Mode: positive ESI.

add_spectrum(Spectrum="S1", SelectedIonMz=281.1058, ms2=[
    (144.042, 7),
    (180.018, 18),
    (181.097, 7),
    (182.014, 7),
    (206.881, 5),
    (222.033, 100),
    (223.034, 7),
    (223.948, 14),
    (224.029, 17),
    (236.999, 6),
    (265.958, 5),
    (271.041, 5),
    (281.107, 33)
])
Best ion formula, uncertain: C14H18ClN2O2+. RT = 2.6 min.
Assigned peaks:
  144.042: C9H6NO+
  180.018: C9H7ClNO+
  222.033: C11H9ClNO2+
  281.107: C14H18ClN2O2+ (precursor)

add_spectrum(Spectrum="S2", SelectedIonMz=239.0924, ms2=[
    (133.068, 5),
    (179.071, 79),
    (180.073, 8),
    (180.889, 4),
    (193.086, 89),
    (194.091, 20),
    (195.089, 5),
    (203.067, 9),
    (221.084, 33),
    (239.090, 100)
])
C12H15O5+; most likely C12H14O5 as [M+H]+. No structure assigned. This scan alone may not settle the call. RT = 2.7 min.
Assigned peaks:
  179.071: C10H11O3+
  193.086: C11H13O3+
  239.090: C12H15O5+ (precursor)
Chance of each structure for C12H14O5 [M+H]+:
  3-carboxy-4-methyl-5-propylene-2-furanpropanoic acid, CC=Cc1oc(CCC(=O)O)c(C(=O)O)c1C, p=0.32
  3,4-dimethyl-5-carboxyethyl-2-furanacrylic acid, Cc1c(C=CC(=O)O)oc(CCC(=O)O)c1C, p=0.13
  CC1=CC(=O)C(CC(=O)O)(CC(=O)O)C(C)=C1, p=0.03
  CC1=CC=C(C)C(CC(=O)O)(CC(=O)O)C1=O, p=0.03
  something else, p=0.49

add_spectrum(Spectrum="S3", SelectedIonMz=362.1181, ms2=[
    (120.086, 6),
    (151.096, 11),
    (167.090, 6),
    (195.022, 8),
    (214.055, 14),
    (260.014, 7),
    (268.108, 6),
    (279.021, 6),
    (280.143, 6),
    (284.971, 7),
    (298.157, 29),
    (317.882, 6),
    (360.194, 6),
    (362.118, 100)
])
Tentatively Omeprazole sulfone, COc1ccc2nc(S(=O)(=O)Cc3ncc(C)c(OC)c3C)[nH]c2c1 (C17H19N3O4S, [M+H]+). Class: Benzimidazoles. This scan alone may not settle the call. RT = 3.0 min.
Assigned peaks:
  260.014: C11H6N3O3S+
  280.143: C17H18N3O+
  298.157: C17H20N3O2+
  362.118: C17H20N3O4S+ (precursor)
Chance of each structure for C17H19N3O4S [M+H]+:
  Omeprazole sulfone, COc1ccc2nc(S(=O)(=O)Cc3ncc(C)c(OC)c3C)[nH]c2c1, p=0.52
  5-hydroxyomeprazole, COc1ccc2nc([S+]([O-])Cc3ncc(CO)c(OC)c3C)[nH]c2c1, p=0.07
  COc1c(C)cnc(CS(=O)(=O)c2nc3ccccc3n2OC)c1C, p=0.04
  something else, p=0.37

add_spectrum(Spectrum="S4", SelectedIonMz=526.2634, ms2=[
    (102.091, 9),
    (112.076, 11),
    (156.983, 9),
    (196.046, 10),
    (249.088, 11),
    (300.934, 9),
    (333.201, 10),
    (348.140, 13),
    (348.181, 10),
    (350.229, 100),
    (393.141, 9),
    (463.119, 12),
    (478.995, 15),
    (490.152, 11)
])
Ranked ion formulas (unconfirmed): C26H40NO10+ (score 0.09, explains 64%). Precursor loses C6H8O6 to 350.229. RT = 3.1 min

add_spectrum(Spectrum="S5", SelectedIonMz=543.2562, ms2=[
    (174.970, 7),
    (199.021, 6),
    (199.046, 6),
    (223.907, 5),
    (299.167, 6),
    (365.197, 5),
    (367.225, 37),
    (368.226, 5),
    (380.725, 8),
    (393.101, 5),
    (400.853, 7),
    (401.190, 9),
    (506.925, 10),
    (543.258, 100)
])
Best ion formula, uncertain: C28H40NaO9+. RT = 4.5 min

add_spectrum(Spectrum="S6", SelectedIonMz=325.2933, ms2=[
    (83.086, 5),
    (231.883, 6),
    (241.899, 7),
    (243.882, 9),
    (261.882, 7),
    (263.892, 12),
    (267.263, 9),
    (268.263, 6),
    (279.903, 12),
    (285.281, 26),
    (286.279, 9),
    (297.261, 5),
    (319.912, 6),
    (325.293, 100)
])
Precursor loses C2H4 to 297.261. Small ions: 83.086 C6H11+. RT = 5.8 min

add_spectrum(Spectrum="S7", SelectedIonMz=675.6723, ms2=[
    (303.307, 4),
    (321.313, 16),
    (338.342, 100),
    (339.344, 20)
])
Tentatively the lipid FA 22:1 amide (C22H43NO, [2M+H]+). This ion alone may not settle the call. RT = 5.9 min.
Assigned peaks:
  321.313: C22H41O+
  338.342: C22H44NO+

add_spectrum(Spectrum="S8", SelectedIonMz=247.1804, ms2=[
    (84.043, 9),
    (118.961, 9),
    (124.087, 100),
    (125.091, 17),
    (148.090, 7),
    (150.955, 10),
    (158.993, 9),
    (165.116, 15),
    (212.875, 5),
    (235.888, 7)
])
Ranked ion formulas (unconfirmed): C15H23N2O+ (score 0.33, explains 45%). RT = 6.1 min

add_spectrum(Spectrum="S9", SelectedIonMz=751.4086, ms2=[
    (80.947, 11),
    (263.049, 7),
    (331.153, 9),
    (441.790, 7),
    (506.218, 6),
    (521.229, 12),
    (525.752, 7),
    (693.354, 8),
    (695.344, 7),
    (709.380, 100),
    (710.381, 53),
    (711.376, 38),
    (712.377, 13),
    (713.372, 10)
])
Ranked ion formulas (unconfirmed): C45H59N4O2S2+ (score 0.16, explains 79%). RT = 7.3 min

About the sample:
Species: Homo sapiens
Mass spectrometer: maXis
Data set: DrugMetabolism
Keywords: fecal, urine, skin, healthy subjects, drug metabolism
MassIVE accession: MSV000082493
